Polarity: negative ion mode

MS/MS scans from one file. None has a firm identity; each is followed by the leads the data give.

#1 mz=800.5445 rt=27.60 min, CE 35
• {740.522, 100} (C41H75NO8P- (C2H4O2 lost))
• {741.526, 27}
What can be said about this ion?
A weak lead: PE 36:3, C41H76NO8P, [M+CH3COO]-. (p = 0.65)

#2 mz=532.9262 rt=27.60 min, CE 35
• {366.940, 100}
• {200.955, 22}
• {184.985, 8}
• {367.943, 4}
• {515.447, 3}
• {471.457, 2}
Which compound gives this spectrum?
Likely inorganic or metal-containing ion. (p = 0.80)

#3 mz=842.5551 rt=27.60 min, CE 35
• {782.533, 100} (C43H77NO9P- (C2H4O2 lost))
• {783.537, 25}
Which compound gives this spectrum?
Tentative composition C45H81NO11P-. (p = 0.68)

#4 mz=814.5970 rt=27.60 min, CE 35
• {754.576, 100} (C43H81NO7P- (C2H4O2 lost))
• {755.580, 19}
• {753.562, 4}
• {746.510, 2}
Best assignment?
Probably PE O-38:3, C43H82NO7P, as [M+CH3COO]-. (p = 0.72)

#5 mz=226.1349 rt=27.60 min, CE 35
• {159.093, 100} (C10H11N2- (C4H5N lost))
• {145.077, 41} (C9H9N2- (C5H7N lost))
• {210.103, 19} (C13H12N3- (CH4 lost))
• {182.072, 18} (C11H8N3- (C3H8 lost))
• {96.960, 17}
• {199.124, 16} (C13H15N2- (HCN lost))
• {93.046, 12} (C5H5N2-)
• {173.108, 10} (C11H13N2- (C3H3N lost))
• {185.108, 10} (C12H13N2- (C2H3N lost))
• {183.139, 9}
• {211.111, 8}
• {160.096, 8}
• {156.056, 7} (C9H6N3- (C5H10 lost))
• {197.096, 7}
• {118.066, 5} (C8H8N-)
• {184.088, 4} (C11H10N3- (C3H6 lost))
• {98.955, 4}
• {208.109, 4}
What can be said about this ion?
Ion C14H16N3-, likely [M-H]- of C14H17N3; structure open. (p = 0.84)

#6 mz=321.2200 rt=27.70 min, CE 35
• {209.095, 100} (C8H18O4P-)
• {265.157, 89} (C12H26O4P- (C4H8 lost))
• {153.033, 51} (C4H10O4P-)
• {193.051, 11}
• {266.161, 7}
• {96.960, 6}
• {210.098, 6}
• {126.905, 4}
• {277.144, 3}
• {321.218, 3} (C16H34O4P- (precursor))
• {277.254, 2}
Which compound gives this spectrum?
Ion C16H34O4P-, likely [M-H]- of C16H35O4P; structure open. Class: Organic phosphoric acids and derivatives. (p = 0.80).
Structure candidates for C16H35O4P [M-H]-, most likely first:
  Bis(2-ethylhexyl) phosphate, CCCCC(CC)COP(=O)(O)OCC(CC)CCCC: 0.47
  dioctyl hydrogen phosphate, CCCCCCCCOP(=O)(O)OCCCCCCCC: 0.13
  dioctan-2-yl hydrogen phosphate, CCCCCCC(C)OP(=O)(O)OC(C)CCCCCC: 0.07
  something else: 0.33

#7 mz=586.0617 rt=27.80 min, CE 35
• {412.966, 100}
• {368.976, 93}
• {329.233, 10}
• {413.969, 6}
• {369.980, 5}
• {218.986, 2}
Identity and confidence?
Likely inorganic or metal-containing ion. (p = 0.80)

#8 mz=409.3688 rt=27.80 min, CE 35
• {267.233, 100} (C17H31O2-)
• {409.368, 28} (C26H49O3- (precursor))
• {268.236, 10}
• {391.358, 6} (C26H47O2- (H2O lost))
• {281.249, 3}
• {407.353, 3}
• {152.996, 3}
• {249.223, 3}
Which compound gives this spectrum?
Tentative composition C26H49O3-. (p = 0.82)

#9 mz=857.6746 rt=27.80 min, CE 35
• {797.653, 100} (C46H90N2O6P- (C2H4O2 lost))
• {798.658, 35}
• {797.579, 3}
• {796.575, 3}
What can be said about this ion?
A weak lead: SM 41:2;O2, C46H91N2O6P, [M+CH3COO]-. (p = 0.65)

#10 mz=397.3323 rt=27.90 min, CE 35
• {335.332, 100} (C23H43O- (CH2O3 lost))
• {379.322, 47} (C24H43O3- (H2O lost))
• {336.335, 19}
• {380.325, 9}
• {353.342, 3}
Best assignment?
Ion C24H45O4-, likely [M-H]- of C24H46O4; structure open. Class: Fatty Acyls. (p = 0.99).
Structure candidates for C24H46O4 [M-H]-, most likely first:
  Tetracosanedioic acid, O=C(O)CCCCCCCCCCCCCCCCCCCCCCC(=O)O: 0.30
  10,13-dimethyldocosanedioic acid, CC(CCCCCCCCC(=O)O)CCC(C)CCCCCCCCC(=O)O: 0.09
  something else: 0.61

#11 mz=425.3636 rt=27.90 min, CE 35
• {407.353, 100} (C26H47O3- (H2O lost))
• {363.363, 32} (C25H47O- (CH2O3 lost))
• {408.356, 21}
• {364.366, 7}
Best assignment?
Ion C26H49O4-, likely [M-H]- of C26H50O4; structure open. Class: Fatty Acyls. (p = 0.99).
Structure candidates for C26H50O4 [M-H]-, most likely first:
  Hexacosanedioate, O=C(O)CCCCCCCCCCCCCCCCCCCCCCCCC(=O)O: 0.30
  2,2-bis(6-methylheptyl)decanedioic acid, CC(C)CCCCCC(CCCCCCCC(=O)O)(CCCCCC(C)C)C(=O)O: 0.03
  something else: 0.67

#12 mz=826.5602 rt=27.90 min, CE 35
• {766.538, 100} (C43H77NO8P- (C2H4O2 lost))
• {767.542, 27}
What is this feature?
Composition C45H81NO10P-; not identified further. Class: Glycerophospholipids. (p = 1.00)

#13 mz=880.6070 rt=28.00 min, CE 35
• {820.585, 100} (C47H83NO8P- (C2H4O2 lost))
• {821.590, 30}
Annotation?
A weak lead: PE 42:5, C47H84NO8P, [M+CH3COO]-. (p = 0.65)

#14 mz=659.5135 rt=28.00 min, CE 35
• {659.513, 100} (C36H72N2O6P- (precursor))
• {588.439, 54} (C32H63NO6P- (C4H9N lost))
• {421.284, 41} (C20H42N2O5P-)
• {570.429, 14} (C32H61NO5P- (C4H11NO lost))
• {449.315, 14} (C22H46N2O5P-)
• {589.443, 5}
• {255.233, 3} (C16H31O2-)
• {403.273, 2}
• {422.287, 1}
• {571.433, 1}
• {579.386, 1}
• {484.310, 1}
Identity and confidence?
Probably PE-Cer 34:1;O2, C36H73N2O6P, as [M-H]-. (p = 0.82)

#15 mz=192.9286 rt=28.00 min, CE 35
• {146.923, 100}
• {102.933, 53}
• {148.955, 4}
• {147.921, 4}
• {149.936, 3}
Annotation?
Likely inorganic or metal-containing ion. (p = 0.80)

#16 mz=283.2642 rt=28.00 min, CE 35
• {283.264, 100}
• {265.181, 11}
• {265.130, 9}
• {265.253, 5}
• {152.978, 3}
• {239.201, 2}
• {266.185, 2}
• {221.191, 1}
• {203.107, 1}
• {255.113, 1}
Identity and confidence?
Tentative composition C18H35O2-.

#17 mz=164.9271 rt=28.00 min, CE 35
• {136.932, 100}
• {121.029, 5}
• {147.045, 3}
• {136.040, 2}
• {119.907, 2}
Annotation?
Likely inorganic or metal-containing ion. (p = 0.80)

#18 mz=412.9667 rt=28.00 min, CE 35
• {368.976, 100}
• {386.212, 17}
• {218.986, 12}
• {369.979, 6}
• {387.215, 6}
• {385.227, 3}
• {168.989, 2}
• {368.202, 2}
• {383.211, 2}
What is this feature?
Likely inorganic or metal-containing ion. (p = 0.80)

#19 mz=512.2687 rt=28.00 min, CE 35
• {432.311, 100} (C26H42NO4- (SO3 lost))
• {433.315, 24}
Best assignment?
Likely Sulfoglycolithocholic acid, CC(CCC(=O)NCC(=O)O)C1CCC2C3CCC4CC(OS(=O)(=O)O)CCC4(C)C3CCC12C or a close isomer (C26H43NO7S, [M-H]-). (p = 0.79).
Structure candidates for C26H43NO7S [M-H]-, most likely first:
  Sulfoglycolithocholic acid, CC(CCC(=O)NCC(=O)O)C1CCC2C3CCC4CC(OS(=O)(=O)O)CCC4(C)C3CCC12C: 0.20
  something else: 0.80

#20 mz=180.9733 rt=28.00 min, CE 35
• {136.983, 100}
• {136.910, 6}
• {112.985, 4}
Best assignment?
Likely inorganic or metal-containing ion. (p = 0.80)

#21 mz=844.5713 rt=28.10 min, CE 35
• {784.549, 100} (C43H79NO9P- (C2H4O2 lost))
• {785.553, 23}
• {783.538, 7}
• {783.638, 3}
Annotation?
Tentative composition C45H83NO11P-. (p = 0.59)

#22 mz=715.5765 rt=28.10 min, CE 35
• {715.576, 100} (C40H80N2O6P- (precursor))
• {644.502, 26} (C36H71NO6P- (C4H9N lost))
• {449.315, 15} (C22H46N2O5P-)
• {626.491, 8} (C36H69NO5P- (C4H11NO lost))
• {253.217, 5} (C16H29O2-)
• {421.283, 4} (C20H42N2O5P-)
• {539.341, 4}
• {255.233, 3} (C16H31O2-)
• {279.233, 3} (C18H31O2-)
• {635.418, 2}
• {281.249, 2} (C18H33O2-)
• {645.506, 1}
• {480.310, 1}
• {280.236, 1}
• {697.357, 1}
• {283.264, 1} (C18H35O2-)
• {431.304, 1} (C22H44N2O4P-)
• {670.518, 1} (C38H73NO6P- (C2H7N lost))
Which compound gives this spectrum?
Probably PE-Cer 38:1;O2, C40H81N2O6P, as [M-H]-. (p = 0.88)

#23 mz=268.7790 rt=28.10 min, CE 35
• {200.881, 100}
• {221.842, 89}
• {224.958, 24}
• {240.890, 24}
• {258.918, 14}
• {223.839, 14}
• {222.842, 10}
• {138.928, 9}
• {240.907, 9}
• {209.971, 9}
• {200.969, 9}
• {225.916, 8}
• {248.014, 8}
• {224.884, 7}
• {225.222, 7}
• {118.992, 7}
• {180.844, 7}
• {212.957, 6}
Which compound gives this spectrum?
Likely inorganic or metal-containing ion. (p = 0.65)

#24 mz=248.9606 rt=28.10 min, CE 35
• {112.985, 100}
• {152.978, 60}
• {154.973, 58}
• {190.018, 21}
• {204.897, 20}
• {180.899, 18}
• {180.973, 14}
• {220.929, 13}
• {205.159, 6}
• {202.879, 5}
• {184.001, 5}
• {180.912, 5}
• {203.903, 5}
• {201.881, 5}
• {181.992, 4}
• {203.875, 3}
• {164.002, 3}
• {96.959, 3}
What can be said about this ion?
Likely inorganic or metal-containing ion. (p = 0.80)

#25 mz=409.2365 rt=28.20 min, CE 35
• {152.997, 100} (C3H6O5P-)
• {278.915, 36}
• {171.007, 7} (C3H8O6P-)
• {340.830, 7}
• {297.244, 4}
• {391.843, 3}
• {366.090, 3}
• {154.000, 2}
• {364.824, 2}
• {352.871, 2}
• {364.797, 2}
Identity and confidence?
A weak lead: LPA 16:0, C19H39O7P, [M-H]-. (p = 0.70)
